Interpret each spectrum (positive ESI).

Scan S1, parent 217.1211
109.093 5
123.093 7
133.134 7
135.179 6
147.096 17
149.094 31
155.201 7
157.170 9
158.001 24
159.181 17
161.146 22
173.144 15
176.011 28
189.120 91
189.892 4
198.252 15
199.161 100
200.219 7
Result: Ion formula probably C14H17O2+. A better scan would help confirm this. Some main peaks are unassigned, so the spectrum may be mixed. Retention 8.6 min.

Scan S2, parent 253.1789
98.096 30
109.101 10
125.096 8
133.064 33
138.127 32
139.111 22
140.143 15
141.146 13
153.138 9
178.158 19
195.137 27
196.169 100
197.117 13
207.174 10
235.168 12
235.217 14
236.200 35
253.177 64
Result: Ion formula probably C15H25O3+. The call may need more than this one scan. Retention 9.1 min.

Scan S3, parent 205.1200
107.049 2 C7H7O+ loss of C6H10O
135.080 8 C9H11O+ loss of C4H6O
149.059 1 C9H9O2+ loss of C4H8
149.096 4 C10H13O+ loss of C3H4O
159.080 1 C11H11O+ loss of C2H6O
163.038 1
163.111 3 C11H15O+ loss of C2H2O
176.083 1
177.091 10 C11H13O2+ loss of C2H4
177.127 20 C12H17O+ loss of CO
181.049 2
187.111 3 C13H15O+ loss of H2O
205.122 100 precursor
Result: Ion C13H17O2+, likely [M+H]+ of C13H16O2; structure open. Estimated probability 0.79. Retention 8.3 min.

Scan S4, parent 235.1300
95.049 7 C6H7O+
113.059 9 C6H9O2+
123.080 4
135.080 6 C9H11O+
149.059 18 C9H9O2+ loss of C5H10O
151.075 7 C9H11O2+ loss of C5H8O
163.111 4 C11H15O+ loss of C3H4O2
179.070 36 C10H11O3+ loss of C4H8
189.090 4 C12H13O2+ loss of C2H6O
189.127 25 C13H17O+ loss of CH2O2
217.122 100 C14H17O2+ loss of H2O
235.132 93 precursor
Result: Ion C14H19O3+, likely [M+H]+ of C14H18O3; structure open. Estimated probability 0.83. Retention 8.6 min.

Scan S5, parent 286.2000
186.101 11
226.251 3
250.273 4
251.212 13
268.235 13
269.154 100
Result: Ion formula probably C15H28NO4+. A better scan would help confirm this. Some main peaks are unassigned, so the spectrum may be mixed. Retention 9.2 min.

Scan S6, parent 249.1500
99.044 10 C5H7O2+
99.080 8 C6H11O+
109.064 11 C7H9O+
113.059 10 C6H9O2+
119.049 10 C8H7O+
127.075 100 C7H11O2+
135.080 14 C9H11O+
149.059 62 C9H9O2+
149.095 13 C10H13O+
161.096 7 C11H13O+ loss of C4H8O2
175.111 17 C12H15O+ loss of C3H6O2
189.127 26 C13H17O+ loss of C2H4O2
191.106 19 C12H15O2+ loss of C3H6O
203.143 10 C14H19O+ loss of CH2O2
217.122 15 C14H17O2+ loss of CH4O
231.137 59 C15H19O2+ loss of H2O
231.173 10
249.148 99 precursor
Result: Ion C15H21O3+, likely [M+H]+ of C15H20O3; structure open. Estimated probability 0.83. Retention 9.0 min.

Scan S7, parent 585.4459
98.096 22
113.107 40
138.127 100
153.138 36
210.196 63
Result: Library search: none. Formula: undetermined. Low-mass fragments fit 153.138 C9H17N2+, 138.127 C9H16N+, 113.107 C6H13N2+, 98.096 C6H12N+. Retention 8.9 min.

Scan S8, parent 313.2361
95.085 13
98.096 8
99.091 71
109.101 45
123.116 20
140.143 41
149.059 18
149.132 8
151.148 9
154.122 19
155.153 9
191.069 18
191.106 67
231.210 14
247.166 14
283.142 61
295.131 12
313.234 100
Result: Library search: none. Formula: undetermined. Low-mass fragments fit 155.153 C9H19N2+, 151.148 C11H19+, 149.132 C11H17+, 140.143 C9H18N+, 123.116 C9H15+, 109.101 C8H13+, 99.091 C5H11N2+, 98.096 C6H12N+, 95.085 C7H11+. Retention 9.0 min.

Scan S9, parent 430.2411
115.039 4 C5H7O3+ (piece *C(=O)CCC(=O)OC)
123.116 20 C9H15+
159.065 5 C7H11O4+ (piece *CCOC(=O)CCC(=O)OC)
176.091 6 C7H14NO4+
216.122 100 C10H18NO4+
242.138 4 C12H20NO4+
430.242 32 precursor
Result: [M+H]+ of C21H35NO8, probably COC(=O)CCC(=O)OCCN1C(C)(C)CC(OC(=O)CCC(=O)OC)CC1(C)C. Class: Carboxylic acids and derivatives. Estimated probability 0.76. Retention 8.5 min.
Ranked candidates for C21H35NO8 [M+H]+: COC(=O)CCC(=O)OCCN1C(C)(C)CC(OC(=O)CCC(=O)OC)CC1(C)C 0.76; none of these 0.24

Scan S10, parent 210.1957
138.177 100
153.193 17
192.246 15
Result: The ion is C12H24N3+. A better scan would help confirm this. Some main peaks are unassigned, so the spectrum may be mixed. Retention 9.2 min.

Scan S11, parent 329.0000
174.994 11 C3H8KN2O2S+
176.986 6
251.019 48
252.991 100 C9H10KO4S+ loss of CH4N2S
Result: Ion C10H14KN2O4S2+, likely [M+K]+ of C10H14N2O4S2; structure open. Class: Benzene and substituted derivatives. A better scan would help confirm this. Estimated probability 0.92. Retention 8.5 min.

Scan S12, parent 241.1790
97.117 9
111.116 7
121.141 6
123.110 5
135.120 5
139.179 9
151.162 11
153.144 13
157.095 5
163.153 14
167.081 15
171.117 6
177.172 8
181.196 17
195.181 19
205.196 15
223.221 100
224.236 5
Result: The ion is C14H25O3+. A better scan would help confirm this. Some main peaks are unassigned, so the spectrum may be mixed. Retention 9.0 min.

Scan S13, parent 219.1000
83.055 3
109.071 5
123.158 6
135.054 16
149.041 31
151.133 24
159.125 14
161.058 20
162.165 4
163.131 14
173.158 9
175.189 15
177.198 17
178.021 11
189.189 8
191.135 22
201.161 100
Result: Ion formula probably C13H15O3+. A better scan would help confirm this. Some main peaks are unassigned, so the spectrum may be mixed. Retention 9.1 min.

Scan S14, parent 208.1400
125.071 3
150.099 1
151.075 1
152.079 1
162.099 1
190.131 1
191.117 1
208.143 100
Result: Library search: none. Formula candidates: C9H19N3NaO+, score 0.27. Losses from the precursor: C2H6O to 162.099, C4H8 to 152.079. Retention 8.5 min.

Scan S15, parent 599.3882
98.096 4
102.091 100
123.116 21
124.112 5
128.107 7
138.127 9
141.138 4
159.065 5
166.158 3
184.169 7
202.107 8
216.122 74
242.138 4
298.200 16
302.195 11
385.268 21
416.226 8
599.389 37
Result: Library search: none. Formula candidates: C31H55N2O9+, score 0.19. Low-mass fragments fit 138.127 C9H16N+, 123.116 C9H15+. Retention 9.2 min.

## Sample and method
Sample origin: Homo sapiens
Acquired on: LTQ Orbitrap Velos
Treatment: icMERS-CoV infection
Method: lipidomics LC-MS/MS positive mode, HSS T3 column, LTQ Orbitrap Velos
Time: 24 h
Material: primary human airway epithelial cells
Study: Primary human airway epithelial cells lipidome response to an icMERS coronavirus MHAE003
